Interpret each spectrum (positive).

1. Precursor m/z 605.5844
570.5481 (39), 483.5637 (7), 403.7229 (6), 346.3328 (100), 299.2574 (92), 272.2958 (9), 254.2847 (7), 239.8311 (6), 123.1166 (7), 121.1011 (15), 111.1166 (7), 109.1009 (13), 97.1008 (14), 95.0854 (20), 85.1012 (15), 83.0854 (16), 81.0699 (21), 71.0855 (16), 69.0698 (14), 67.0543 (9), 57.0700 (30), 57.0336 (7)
Mass differences fit H2O + NH3 to 570.5481. Low-mass fragments fit 123.1166 C9H15+, 121.1011 C9H13+, 111.1166 C8H15+, 109.1009 C8H13+, 97.1008 C7H13+, 95.0854 C7H11+, 85.1012 C6H13+, 83.0854 C6H11+, 81.0699 C6H9+, 71.0855 C5H11+, 69.0698 C5H9+, 67.0543 C5H7+, 57.0700 C4H9+, 57.0336 C3H5O+. RT 793 s.

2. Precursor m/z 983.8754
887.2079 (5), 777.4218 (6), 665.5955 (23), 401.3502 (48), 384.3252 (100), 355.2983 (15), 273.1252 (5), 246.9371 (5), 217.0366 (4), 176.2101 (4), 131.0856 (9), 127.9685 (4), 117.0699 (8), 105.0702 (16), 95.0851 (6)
Low-mass fragments fit 131.0856 C10H11+, 117.0699 C9H9+, 105.0702 C8H9+, 95.0851 C7H11+. RT 794 s.

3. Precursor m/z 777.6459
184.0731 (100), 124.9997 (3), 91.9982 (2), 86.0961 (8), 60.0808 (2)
Likely the lipid PC O-35:1 (C43H86NO7P, [M+NH4]+). Estimated probability 0.71. RT 803 s.
Assigned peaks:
86.0961: C5H12N+
184.0731: C5H15NO4P+

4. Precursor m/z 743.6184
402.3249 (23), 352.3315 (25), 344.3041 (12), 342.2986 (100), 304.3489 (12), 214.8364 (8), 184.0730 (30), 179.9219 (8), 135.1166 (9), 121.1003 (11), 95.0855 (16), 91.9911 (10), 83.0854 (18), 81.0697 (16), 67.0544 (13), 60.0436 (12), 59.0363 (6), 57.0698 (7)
Low-mass fragments fit 135.1166 C10H15+, 121.1003 C9H13+, 95.0855 C7H11+, 83.0854 C6H11+, 81.0697 C6H9+, 67.0544 C5H7+, 60.0436 C2H6NO+, 57.0698 C4H9+. RT 790 s.

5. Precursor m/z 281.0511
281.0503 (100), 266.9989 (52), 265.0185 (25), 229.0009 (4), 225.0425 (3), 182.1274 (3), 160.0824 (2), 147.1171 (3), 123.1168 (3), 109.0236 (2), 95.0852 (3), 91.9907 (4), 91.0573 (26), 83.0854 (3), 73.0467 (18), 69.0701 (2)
Likely siloxane background ion. Estimated probability 0.95. RT 787 s.

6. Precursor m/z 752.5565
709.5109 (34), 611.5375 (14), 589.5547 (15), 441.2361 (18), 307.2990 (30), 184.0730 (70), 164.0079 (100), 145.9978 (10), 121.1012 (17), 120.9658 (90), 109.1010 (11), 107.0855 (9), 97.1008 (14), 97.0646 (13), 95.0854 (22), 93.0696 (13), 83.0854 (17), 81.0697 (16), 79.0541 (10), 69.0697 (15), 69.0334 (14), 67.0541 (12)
Ion formula probably C41H80NNaO7P+. A better scan would help confirm this. Estimated probability 0.78. RT 793 s.
Assigned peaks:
67.0541: C5H7+
69.0334: C4H5O+
69.0697: C5H9+
79.0541: C6H7+
81.0697: C6H9+
83.0854: C6H11+
93.0696: C7H9+
95.0854: C7H11+
97.0646: C6H9O+
97.1008: C7H13+
107.0855: C8H11+
109.1010: C8H13+
121.1012: C9H13+
145.9978: C2H6NNaO3P+
164.0079: C2H8NNaO4P+
307.2990: C21H39O+
441.2361: C21H39NaO6P+
589.5547: C39H73O3+
611.5375: C39H72NaO3+
709.5109: C39H75NaO7P+

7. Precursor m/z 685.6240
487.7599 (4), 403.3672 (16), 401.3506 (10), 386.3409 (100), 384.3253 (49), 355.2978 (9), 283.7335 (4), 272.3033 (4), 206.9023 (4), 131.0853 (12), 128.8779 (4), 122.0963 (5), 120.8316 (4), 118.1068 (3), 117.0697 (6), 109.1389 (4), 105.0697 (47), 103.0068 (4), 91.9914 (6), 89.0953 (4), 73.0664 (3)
Ion formula probably C44H81N2O3+. Estimated probability 0.67. RT 794 s.
Assigned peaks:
105.0697: C8H9+
117.0697: C9H9+
122.0963: C8H12N+
131.0853: C10H11+
355.2978: C25H39O+
384.3253: C26H42NO+
386.3409: C26H44NO+
401.3506: C26H45N2O+
403.3672: C26H47N2O+
Candidates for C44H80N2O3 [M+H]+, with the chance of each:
CCCCCCCCCCCCCCCCCC(=O)NCc1cccc(CNC(=O)CCCCCCCCCCC(O)CCCCCC)c1 0.15
CCCCCCCCCCCCCCCCCC(=O)NCc1ccc(CNC(=O)CCCCCCCCCCC(O)CCCCCC)cc1 (in silico) 0.04
none of these 0.81

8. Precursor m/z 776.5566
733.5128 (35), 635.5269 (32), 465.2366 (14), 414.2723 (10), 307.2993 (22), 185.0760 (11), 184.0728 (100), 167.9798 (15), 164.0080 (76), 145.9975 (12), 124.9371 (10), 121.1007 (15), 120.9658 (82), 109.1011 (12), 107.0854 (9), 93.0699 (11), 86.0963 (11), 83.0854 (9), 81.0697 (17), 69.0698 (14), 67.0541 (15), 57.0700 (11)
Ion formula probably C43H80NNaO7P+. Estimated probability 0.54. RT 788 s.
Assigned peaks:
57.0700: C4H9+
67.0541: C5H7+
69.0698: C5H9+
81.0697: C6H9+
83.0854: C6H11+
86.0963: C5H12N+
93.0699: C7H9+
107.0854: C8H11+
109.1011: C8H13+
121.1007: C9H13+
145.9975: C2H6NNaO3P+
164.0080: C2H8NNaO4P+
307.2993: C21H39O+
414.2723: C20H42NNaO4P+
465.2366: C23H39NaO6P+
733.5128: C41H75NaO7P+

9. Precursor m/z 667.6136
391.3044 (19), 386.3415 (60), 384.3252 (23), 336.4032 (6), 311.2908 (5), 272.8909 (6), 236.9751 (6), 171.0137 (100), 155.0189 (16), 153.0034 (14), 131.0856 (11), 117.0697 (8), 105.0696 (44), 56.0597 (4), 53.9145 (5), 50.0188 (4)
Ion formula probably C44H79N2O2+. This ion alone may not settle the call. Much of the strong signal is not assigned to this ion. RT 786 s.

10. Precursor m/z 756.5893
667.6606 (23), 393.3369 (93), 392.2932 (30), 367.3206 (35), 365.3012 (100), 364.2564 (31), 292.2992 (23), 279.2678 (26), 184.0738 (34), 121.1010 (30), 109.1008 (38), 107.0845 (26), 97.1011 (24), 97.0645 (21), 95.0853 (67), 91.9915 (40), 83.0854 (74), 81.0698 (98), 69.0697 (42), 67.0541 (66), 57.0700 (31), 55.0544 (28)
Composition C43H83NO7P+; not identified further. Estimated probability 0.99. RT 804 s.
Assigned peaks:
55.0544: C4H7+
57.0700: C4H9+
67.0541: C5H7+
69.0697: C5H9+
81.0698: C6H9+
83.0854: C6H11+
95.0853: C7H11+
97.0645: C6H9O+
97.1011: C7H13+
107.0845: C8H11+
109.1008: C8H13+
121.1010: C9H13+
184.0738: C5H15NO4P+
279.2678: C19H35O+
292.2992: C20H38N+
367.3206: C23H43O3+
393.3369: C25H45O3+

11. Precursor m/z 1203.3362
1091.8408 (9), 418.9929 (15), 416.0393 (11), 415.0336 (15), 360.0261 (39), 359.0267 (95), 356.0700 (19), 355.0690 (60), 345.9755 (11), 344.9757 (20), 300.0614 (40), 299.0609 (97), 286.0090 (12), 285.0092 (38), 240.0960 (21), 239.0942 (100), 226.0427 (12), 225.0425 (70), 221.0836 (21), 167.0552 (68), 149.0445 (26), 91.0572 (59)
Likely siloxane background ion. Estimated probability 0.95. RT 798 s.

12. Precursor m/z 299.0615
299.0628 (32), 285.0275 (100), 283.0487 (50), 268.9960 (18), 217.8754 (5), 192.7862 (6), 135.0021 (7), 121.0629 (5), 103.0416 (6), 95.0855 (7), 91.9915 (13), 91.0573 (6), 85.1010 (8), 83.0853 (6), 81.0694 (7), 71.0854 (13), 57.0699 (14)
Low-mass fragments fit 95.0855 C7H11+, 85.1010 C6H13+, 83.0853 C6H11+, 81.0694 C6H9+, 71.0854 C5H11+, 57.0699 C4H9+. RT 790 s.

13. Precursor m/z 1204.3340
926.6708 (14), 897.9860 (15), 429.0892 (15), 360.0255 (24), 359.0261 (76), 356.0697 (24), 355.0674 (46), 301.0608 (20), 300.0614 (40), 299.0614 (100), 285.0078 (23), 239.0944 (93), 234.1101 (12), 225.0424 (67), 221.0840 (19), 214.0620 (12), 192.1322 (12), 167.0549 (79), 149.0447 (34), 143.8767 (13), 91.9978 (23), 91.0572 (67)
Likely siloxane background ion. Estimated probability 0.95. RT 791 s.

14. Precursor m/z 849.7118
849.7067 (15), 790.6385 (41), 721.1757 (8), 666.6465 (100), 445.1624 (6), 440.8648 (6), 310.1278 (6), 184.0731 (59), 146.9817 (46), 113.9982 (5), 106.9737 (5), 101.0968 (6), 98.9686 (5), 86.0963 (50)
Mass differences fit C3H9N to 790.6385. Low-mass fragments fit 86.0963 C5H12N+. RT 802 s.

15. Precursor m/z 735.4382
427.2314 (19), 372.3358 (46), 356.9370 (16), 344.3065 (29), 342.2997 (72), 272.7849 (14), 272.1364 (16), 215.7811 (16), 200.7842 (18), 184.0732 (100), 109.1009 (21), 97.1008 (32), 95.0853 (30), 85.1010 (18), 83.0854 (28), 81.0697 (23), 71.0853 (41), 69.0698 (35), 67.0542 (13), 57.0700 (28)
Low-mass fragments fit 109.1009 C8H13+, 97.1008 C7H13+, 95.0853 C7H11+, 85.1010 C6H13+, 83.0854 C6H11+, 81.0697 C6H9+, 71.0853 C5H11+, 69.0698 C5H9+, 67.0542 C5H7+, 57.0700 C4H9+. RT 787 s.

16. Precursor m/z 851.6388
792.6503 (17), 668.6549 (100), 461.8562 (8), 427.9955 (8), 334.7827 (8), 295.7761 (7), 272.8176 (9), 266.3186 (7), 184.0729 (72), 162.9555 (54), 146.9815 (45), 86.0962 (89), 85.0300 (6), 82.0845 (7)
Composition C47H93KN2O6P+; not identified further. This ion alone may not settle the call. Estimated probability 0.98. RT 803 s.
Assigned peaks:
86.0962: C5H12N+
162.9555: C2H5KO4P+

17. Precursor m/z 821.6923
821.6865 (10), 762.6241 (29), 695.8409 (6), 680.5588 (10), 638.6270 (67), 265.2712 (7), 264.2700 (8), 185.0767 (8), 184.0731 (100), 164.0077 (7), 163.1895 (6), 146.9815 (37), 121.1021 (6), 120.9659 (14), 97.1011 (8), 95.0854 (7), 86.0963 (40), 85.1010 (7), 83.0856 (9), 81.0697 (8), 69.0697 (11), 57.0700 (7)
Low-mass fragments fit 97.1011 C7H13+, 95.0854 C7H11+, 86.0963 C5H12N+, 85.1010 C6H13+, 83.0856 C6H11+, 81.0697 C6H9+, 69.0697 C5H9+, 57.0700 C4H9+. RT 797 s.

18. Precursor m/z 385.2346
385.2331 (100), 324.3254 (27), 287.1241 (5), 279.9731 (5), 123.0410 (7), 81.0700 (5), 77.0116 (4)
Ion formula probably C22H34NaO4+. RT 787 s.

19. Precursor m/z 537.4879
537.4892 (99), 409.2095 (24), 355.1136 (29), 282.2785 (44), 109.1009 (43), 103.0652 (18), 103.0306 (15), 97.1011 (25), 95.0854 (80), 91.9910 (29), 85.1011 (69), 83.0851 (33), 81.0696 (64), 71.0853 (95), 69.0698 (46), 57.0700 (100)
Ion formula probably C34H65O4+. RT 786 s.
Assigned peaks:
57.0700: C4H9+
69.0698: C5H9+
71.0853: C5H11+
81.0696: C6H9+
83.0851: C6H11+
85.1011: C6H13+
95.0854: C7H11+
97.1011: C7H13+
109.1009: C8H13+
537.4892: C34H65O4+ (precursor)

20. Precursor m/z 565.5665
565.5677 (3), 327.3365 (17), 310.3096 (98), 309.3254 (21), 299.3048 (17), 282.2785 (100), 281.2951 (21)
Likely N-[2-(hexadecanoylamino)ethyl]octadecanamide, CCCCCCCCCCCCCCCCCC(=O)NCCNC(=O)CCCCCCCCCCCCCCC or a close isomer (C36H72N2O2, [M+H]+). Estimated probability 0.73. RT 794 s.
Assigned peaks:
281.2951: C18H37N2+
282.2785: C18H36NO+
299.3048: C18H39N2O+
309.3254: C20H41N2+
310.3096: C20H40NO+
327.3365: C20H43N2O+
565.5677: C36H73N2O2+ (precursor)
Candidates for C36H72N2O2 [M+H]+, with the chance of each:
N-[2-(hexadecanoylamino)ethyl]octadecanamide, CCCCCCCCCCCCCCCCCC(=O)NCCNC(=O)CCCCCCCCCCCCCCC 0.73
none of these 0.27

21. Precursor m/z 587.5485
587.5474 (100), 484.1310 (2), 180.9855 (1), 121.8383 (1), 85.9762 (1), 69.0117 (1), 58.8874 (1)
Composition C36H72N2NaO2+; not identified further. This ion alone may not settle the call. RT 788 s.

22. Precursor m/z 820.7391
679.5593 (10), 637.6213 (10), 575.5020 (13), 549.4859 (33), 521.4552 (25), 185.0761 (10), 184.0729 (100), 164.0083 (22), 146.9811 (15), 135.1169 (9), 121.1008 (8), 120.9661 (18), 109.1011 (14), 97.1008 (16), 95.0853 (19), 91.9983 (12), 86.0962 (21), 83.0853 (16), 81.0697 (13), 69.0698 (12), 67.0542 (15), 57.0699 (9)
Low-mass fragments fit 135.1169 C10H15+, 121.1008 C9H13+, 109.1011 C8H13+, 97.1008 C7H13+, 95.0853 C7H11+, 86.0962 C5H12N+, 83.0853 C6H11+, 81.0697 C6H9+, 69.0698 C5H9+, 67.0542 C5H7+, 57.0699 C4H9+. The spectrum may be mixed. RT 795 s.

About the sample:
Source: Homo sapiens
Instrument: Thermo Q Exactive Orbitrap
Preparation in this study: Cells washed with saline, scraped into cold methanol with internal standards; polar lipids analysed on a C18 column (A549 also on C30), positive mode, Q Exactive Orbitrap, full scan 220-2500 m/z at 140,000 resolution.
Method: reversed phase C18, positive mode
Genotype: wild type
Strain: A549
Time: 24 hours
Material: lung cancer cells
Dataset: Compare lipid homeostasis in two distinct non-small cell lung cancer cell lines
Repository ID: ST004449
